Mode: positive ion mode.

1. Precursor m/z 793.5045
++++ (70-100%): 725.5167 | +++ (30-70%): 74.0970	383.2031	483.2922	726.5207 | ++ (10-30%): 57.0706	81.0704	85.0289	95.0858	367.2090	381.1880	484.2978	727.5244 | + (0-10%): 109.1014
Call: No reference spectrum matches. No formula scored well. Small ions: 109.1014 C8H13+, 95.0858 C7H11+, 85.0289 C4H5O2+, 81.0704 C6H9+. Eluted at 729 s.

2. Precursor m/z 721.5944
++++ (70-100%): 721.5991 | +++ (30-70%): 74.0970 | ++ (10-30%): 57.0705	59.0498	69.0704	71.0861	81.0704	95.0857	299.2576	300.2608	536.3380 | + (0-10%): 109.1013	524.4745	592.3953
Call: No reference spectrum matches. No formula scored well. Small ions: 109.1013 C8H13+, 95.0857 C7H11+, 81.0704 C6H9+, 74.0970 C4H12N+, 71.0861 C5H11+, 69.0704 C5H9+. Eluted at 726 s.

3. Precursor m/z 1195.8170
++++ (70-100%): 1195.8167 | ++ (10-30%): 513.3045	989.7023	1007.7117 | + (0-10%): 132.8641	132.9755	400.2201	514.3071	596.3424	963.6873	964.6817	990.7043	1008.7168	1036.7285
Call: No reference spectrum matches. No formula scored well. Eluted at 729 s.

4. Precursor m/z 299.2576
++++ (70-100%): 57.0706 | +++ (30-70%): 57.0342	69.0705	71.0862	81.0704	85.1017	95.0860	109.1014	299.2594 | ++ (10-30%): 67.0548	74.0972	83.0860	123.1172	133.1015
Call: Tentatively the lipid MG 15:0 (C18H36O4, [M+H-H2O]+). (p = 0.50). Eluted at 730 s.
Fragment ions: 299.2594 precursor; 109.1014 C8H13+; 95.0860 C7H11+; 85.1017 C6H13+; 83.0860 C6H11+; 81.0704 C6H9+; 71.0862 C5H11+; 69.0705 C5H9+; 67.0548 C5H7+; 57.0706 C4H9+; 57.0342 C3H5O+

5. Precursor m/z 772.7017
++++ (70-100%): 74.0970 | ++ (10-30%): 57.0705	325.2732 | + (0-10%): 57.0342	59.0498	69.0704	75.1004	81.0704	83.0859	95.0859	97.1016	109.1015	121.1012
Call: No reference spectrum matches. No formula scored well. Small ions: 109.1015 C8H13+, 95.0859 C7H11+, 83.0859 C6H11+, 81.0704 C6H9+, 74.0970 C4H12N+, 69.0704 C5H9+. Eluted at 730 s.

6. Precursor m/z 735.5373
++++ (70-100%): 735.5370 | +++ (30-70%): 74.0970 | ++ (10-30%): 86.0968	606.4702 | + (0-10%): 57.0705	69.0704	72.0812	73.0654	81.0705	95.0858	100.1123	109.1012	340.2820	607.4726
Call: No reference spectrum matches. No formula scored well. Small ions: 109.1012 C8H13+, 100.1123 C6H14N+, 95.0858 C7H11+, 86.0968 C5H12N+, 74.0970 C4H12N+, 72.0812 C4H10N+, 69.0704 C5H9+. Often a marker: 86.0968 (leucine or isoleucine immonium); isomers are possible. Eluted at 727 s.

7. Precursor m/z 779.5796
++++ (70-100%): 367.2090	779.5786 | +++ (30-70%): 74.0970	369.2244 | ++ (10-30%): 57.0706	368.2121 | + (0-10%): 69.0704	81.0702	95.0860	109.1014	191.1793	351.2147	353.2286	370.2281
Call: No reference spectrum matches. No formula scored well. Small ions: 109.1014 C8H13+, 95.0860 C7H11+, 81.0702 C6H9+, 69.0704 C5H9+. Eluted at 725 s.

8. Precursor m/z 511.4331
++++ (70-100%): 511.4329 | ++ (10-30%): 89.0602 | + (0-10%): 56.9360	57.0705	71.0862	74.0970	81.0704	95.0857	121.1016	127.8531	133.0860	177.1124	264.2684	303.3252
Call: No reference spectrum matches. No formula scored well. Small ions: 95.0857 C7H11+, 89.0602 C4H9O2+, 81.0704 C6H9+. Often a marker: 89.0602 (polyethylene glycol unit); isomers are possible. Eluted at 725 s.

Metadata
Source given for the study: environmental samples
Acquired on: Q Exactive HF
Preparation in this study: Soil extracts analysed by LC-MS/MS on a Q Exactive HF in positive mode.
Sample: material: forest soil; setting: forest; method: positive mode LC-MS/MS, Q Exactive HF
Dataset: Tuebingen Forest Soil Meta-Metabolome
